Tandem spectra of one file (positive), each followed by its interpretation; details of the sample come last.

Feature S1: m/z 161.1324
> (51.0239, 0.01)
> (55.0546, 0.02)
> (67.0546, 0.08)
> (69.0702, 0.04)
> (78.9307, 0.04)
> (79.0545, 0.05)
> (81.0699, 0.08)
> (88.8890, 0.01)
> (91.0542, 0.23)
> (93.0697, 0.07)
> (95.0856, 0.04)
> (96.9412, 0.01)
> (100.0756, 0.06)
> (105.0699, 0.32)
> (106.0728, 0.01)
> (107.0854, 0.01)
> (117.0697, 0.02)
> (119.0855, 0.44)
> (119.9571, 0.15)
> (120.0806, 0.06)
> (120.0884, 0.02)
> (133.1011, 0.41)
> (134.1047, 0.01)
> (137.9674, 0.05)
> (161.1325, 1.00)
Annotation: Neutral losses: C2H4 to 133.1011, C3H6 to 119.0855, C4H8 to 105.0699, C5H8 to 93.0697. Low-mass fragments fit 133.1011 C10H13+, 119.0855 C9H11+, 105.0699 C8H9+, 93.0697 C7H9+, 91.0542 C7H7+, 81.0699 C6H9+, 79.0545 C6H7+, 67.0546 C5H7+. Retention 437 s.

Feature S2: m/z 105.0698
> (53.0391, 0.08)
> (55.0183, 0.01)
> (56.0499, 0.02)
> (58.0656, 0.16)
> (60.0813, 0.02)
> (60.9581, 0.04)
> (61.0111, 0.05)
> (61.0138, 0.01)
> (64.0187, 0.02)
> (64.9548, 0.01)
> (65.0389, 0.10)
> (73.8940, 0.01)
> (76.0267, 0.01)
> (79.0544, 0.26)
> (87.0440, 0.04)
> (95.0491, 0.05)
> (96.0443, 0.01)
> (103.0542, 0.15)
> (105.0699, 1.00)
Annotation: The ion is C8H9+. Retention 438 s.

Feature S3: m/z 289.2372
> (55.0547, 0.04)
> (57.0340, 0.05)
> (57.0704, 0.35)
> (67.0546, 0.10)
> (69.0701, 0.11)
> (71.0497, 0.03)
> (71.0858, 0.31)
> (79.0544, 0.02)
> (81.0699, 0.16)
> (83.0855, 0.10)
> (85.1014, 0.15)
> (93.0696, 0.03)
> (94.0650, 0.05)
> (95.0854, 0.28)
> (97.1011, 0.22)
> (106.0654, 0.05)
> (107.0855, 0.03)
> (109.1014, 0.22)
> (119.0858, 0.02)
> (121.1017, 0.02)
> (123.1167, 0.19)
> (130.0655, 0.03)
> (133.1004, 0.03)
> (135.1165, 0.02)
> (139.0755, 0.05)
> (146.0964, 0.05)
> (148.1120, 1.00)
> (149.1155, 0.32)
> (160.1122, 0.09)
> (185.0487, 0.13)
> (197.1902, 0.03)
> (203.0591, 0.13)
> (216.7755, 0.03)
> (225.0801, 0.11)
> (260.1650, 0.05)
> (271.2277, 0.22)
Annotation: The ion is C16H33O4+. Class: Glycerolipids. Estimated probability 0.95. Retention 439 s.

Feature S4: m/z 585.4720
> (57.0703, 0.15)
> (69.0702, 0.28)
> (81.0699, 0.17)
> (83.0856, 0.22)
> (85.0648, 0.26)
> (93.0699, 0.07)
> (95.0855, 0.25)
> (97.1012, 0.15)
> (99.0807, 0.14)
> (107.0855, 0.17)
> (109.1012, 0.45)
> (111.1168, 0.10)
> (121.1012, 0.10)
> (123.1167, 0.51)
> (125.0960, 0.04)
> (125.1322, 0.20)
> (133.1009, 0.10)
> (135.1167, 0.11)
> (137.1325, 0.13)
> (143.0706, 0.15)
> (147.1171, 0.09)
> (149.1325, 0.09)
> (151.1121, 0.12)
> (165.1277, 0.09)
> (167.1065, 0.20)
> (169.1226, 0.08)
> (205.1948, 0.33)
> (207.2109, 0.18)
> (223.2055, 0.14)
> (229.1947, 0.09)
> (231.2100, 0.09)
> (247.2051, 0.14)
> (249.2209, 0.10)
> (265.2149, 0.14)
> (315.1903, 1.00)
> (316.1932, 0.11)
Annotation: Low-mass fragments fit 125.1322 C9H17+, 123.1167 C9H15+, 109.1012 C8H13+, 95.0855 C7H11+, 85.0648 C5H9O+, 83.0856 C6H11+, 81.0699 C6H9+, 69.0702 C5H9+. Retention 440 s.

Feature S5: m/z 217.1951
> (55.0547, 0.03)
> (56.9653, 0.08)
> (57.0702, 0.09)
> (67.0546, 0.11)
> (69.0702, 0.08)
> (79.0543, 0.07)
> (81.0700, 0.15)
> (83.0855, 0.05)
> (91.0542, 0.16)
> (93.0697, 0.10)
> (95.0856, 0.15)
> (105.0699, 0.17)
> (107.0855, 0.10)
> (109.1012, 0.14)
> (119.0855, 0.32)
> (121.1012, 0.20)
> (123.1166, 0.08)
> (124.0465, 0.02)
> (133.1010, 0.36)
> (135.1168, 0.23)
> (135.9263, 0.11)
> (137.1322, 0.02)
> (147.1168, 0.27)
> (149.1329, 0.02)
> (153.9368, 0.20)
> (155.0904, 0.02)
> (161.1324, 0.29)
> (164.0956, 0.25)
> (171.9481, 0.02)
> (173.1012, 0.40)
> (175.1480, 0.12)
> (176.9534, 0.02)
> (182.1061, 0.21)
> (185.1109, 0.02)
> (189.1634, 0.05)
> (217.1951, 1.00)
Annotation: The ion is C16H25+. Estimated probability 1.00. Retention 441 s.

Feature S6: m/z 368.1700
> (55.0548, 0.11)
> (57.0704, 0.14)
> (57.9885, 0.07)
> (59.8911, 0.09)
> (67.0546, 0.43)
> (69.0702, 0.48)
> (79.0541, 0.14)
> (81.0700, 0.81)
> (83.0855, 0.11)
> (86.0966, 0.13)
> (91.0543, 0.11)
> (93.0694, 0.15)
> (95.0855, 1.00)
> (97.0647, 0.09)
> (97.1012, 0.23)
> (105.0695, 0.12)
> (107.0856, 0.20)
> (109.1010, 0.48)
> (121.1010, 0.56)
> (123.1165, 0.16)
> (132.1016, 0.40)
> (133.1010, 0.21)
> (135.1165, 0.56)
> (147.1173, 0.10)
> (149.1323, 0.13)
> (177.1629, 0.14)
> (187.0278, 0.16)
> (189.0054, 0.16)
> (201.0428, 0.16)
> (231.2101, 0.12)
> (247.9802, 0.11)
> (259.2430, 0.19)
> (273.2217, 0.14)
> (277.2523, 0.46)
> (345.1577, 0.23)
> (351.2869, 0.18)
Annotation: Candidate ion formulas, none certain: C18H26NO7+, score 0.65. Low-mass fragments fit 135.1165 C10H15+, 121.1010 C9H13+, 109.1010 C8H13+, 97.1012 C7H13+, 95.0855 C7H11+, 81.0700 C6H9+, 69.0702 C5H9+, 67.0546 C5H7+. Retention 441 s.

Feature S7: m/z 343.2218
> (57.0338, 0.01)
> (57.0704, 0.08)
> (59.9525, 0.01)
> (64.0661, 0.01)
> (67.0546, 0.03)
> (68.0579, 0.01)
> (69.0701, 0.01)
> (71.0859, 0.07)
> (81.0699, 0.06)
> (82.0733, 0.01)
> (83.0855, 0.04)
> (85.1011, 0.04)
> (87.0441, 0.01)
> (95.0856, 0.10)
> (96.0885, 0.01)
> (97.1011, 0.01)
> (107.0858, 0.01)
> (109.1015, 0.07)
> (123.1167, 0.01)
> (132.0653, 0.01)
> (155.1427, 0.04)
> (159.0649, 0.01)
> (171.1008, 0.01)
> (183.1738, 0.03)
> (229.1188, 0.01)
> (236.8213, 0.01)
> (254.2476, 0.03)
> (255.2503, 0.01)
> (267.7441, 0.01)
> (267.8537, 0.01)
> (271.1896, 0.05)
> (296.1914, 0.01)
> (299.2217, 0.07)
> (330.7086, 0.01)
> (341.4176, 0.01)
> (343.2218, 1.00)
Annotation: Candidate ion formulas, none certain: C17H31N2O5+, score 0.32. Low-mass fragments fit 109.1015 C8H13+, 95.0856 C7H11+, 85.1011 C6H13+, 83.0855 C6H11+, 81.0699 C6H9+, 71.0859 C5H11+, 67.0546 C5H7+, 57.0704 C4H9+. Retention 442 s.

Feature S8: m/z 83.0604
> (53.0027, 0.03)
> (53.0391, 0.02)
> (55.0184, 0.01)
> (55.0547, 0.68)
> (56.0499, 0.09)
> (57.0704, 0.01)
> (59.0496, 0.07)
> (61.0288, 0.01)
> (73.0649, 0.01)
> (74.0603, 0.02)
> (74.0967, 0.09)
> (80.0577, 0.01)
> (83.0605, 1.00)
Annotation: C4H7N2+; most likely C4H6N2 as [M+H]+. No structure assigned. Retention 442 s.

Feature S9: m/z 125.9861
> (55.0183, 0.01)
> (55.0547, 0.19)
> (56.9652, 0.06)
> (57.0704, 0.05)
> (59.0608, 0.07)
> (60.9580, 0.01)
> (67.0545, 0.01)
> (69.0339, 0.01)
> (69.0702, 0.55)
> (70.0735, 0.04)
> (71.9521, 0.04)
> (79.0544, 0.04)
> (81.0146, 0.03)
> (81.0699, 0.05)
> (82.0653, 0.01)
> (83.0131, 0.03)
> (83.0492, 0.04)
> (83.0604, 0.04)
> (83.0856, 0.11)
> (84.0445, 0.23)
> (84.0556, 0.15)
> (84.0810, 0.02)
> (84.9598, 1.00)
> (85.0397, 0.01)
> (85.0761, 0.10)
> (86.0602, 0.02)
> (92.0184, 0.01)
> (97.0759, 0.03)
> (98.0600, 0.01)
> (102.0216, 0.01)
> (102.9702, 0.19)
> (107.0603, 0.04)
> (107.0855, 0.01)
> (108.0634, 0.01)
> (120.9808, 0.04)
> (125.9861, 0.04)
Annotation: Unassigned. Retention 444 s.

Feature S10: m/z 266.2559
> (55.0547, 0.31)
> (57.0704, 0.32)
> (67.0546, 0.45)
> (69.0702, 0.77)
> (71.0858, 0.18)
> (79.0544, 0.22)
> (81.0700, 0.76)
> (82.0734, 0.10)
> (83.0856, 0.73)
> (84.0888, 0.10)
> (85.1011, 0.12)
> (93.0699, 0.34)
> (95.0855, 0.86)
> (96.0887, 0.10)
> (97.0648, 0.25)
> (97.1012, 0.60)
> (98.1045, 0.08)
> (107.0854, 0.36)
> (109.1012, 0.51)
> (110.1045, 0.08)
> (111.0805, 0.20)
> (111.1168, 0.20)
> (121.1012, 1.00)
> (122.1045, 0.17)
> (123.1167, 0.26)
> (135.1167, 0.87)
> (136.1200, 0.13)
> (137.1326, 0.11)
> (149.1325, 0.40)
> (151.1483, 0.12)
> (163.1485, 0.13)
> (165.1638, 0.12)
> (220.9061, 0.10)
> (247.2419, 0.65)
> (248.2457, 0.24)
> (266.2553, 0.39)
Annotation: Low-mass fragments fit 85.1011 C6H13+, 71.0858 C5H11+, 57.0704 C4H9+, 55.0547 C4H7+. Retention 444 s.

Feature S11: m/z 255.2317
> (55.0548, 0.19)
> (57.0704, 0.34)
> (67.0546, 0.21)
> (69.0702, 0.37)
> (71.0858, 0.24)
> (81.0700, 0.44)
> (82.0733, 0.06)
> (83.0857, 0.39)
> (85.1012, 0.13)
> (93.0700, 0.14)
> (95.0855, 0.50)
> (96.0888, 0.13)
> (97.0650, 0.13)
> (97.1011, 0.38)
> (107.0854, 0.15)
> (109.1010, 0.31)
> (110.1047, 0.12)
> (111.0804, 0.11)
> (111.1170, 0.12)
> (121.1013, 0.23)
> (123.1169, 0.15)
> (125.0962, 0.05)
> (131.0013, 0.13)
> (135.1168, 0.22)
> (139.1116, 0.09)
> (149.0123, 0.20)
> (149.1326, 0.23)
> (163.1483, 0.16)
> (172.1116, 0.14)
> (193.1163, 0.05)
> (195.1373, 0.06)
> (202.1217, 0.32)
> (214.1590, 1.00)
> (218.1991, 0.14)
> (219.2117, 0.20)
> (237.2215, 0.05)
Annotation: The ion is C16H31O2+. Estimated probability 1.00. Retention 445 s.

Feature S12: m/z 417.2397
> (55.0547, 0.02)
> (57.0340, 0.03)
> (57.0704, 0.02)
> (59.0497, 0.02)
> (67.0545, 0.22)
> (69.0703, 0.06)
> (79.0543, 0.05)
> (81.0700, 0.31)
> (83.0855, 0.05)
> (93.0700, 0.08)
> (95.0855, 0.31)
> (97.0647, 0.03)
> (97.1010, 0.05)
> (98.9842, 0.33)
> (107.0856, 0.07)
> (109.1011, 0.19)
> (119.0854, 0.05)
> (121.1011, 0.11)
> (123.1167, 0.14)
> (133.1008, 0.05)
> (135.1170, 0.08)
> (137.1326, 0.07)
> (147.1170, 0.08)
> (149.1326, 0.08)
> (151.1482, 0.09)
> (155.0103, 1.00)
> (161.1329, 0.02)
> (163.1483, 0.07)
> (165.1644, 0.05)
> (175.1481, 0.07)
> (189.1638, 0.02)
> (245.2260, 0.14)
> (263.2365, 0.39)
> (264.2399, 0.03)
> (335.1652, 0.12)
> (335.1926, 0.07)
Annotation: Ion formula probably C21H38O6P+. Estimated probability 0.64. Retention 446 s.
Chance of each structure for C21H37O6P [M+H]+: CPA(18:2(9Z,12Z)/0:0), CCCCCC=CCC=CCCCCCCCC(=O)OCC1COP(=O)(O)O1 43% | not listed 57%

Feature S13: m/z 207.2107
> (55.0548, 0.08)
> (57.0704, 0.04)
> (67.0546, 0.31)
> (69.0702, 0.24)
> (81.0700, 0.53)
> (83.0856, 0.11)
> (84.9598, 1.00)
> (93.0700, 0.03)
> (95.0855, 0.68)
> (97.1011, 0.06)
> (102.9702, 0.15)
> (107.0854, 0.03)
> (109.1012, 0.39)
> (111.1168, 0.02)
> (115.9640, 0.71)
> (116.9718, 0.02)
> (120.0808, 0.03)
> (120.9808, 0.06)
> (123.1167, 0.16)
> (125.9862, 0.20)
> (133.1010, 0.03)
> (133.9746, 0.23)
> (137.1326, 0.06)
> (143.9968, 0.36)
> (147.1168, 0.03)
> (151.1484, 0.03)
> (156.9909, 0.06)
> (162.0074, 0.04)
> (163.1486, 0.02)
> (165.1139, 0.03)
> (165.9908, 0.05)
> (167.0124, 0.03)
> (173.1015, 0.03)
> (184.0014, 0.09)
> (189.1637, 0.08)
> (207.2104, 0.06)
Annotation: The ion is C15H27+. Another ion of the same compound would help confirm this. Much of the strong signal is not assigned to this ion. Retention 446 s.

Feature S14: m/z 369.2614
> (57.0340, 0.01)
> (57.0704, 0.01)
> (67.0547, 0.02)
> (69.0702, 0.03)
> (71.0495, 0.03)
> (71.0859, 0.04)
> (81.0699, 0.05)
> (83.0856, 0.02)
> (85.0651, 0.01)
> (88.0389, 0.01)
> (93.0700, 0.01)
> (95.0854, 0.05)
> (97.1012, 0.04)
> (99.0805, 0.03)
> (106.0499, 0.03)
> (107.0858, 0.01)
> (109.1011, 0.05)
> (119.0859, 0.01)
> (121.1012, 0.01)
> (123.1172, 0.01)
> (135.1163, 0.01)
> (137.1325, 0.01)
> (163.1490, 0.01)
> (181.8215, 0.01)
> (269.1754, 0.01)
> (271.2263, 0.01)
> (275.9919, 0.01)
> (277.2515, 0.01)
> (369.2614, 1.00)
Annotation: Ion formula probably C21H37O5+. Possibly formed in the source. Estimated probability 0.80. Retention 447 s.

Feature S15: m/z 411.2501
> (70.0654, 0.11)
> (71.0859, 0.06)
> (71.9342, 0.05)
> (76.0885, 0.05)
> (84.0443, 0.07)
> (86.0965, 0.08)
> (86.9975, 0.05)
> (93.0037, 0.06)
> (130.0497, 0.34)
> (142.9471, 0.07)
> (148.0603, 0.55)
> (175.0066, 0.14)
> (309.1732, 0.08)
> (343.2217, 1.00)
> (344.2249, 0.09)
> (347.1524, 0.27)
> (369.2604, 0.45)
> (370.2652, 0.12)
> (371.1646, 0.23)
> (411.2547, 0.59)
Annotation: Low-mass fragments fit 130.0497 C5H8NO3+, 86.0965 C5H12N+, 84.0443 C4H6NO+, 71.0859 C5H11+, 70.0654 C4H8N+. Retention 448 s.

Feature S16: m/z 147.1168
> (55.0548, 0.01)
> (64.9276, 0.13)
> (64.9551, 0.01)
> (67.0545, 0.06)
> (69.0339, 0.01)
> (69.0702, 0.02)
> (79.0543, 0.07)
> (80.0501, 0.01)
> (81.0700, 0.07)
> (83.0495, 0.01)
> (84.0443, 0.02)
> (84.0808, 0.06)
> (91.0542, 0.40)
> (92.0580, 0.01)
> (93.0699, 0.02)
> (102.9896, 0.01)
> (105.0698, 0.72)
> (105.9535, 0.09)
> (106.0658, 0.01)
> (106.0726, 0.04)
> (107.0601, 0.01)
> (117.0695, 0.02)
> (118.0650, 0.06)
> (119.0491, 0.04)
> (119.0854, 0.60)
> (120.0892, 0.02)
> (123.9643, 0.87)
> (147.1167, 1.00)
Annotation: Ion formula probably C11H15+. Estimated probability 0.89. Retention 449 s.

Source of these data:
Sample origin: Escherichia coli
MS platform: Q Exactive
Study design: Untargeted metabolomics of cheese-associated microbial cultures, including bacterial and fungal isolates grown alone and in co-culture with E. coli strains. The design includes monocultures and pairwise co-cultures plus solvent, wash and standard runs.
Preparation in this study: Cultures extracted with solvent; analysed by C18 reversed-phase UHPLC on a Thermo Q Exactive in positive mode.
Method: C18 RP-UHPLC positive, Q Exactive
Study: cheese cultures - Jan 2018
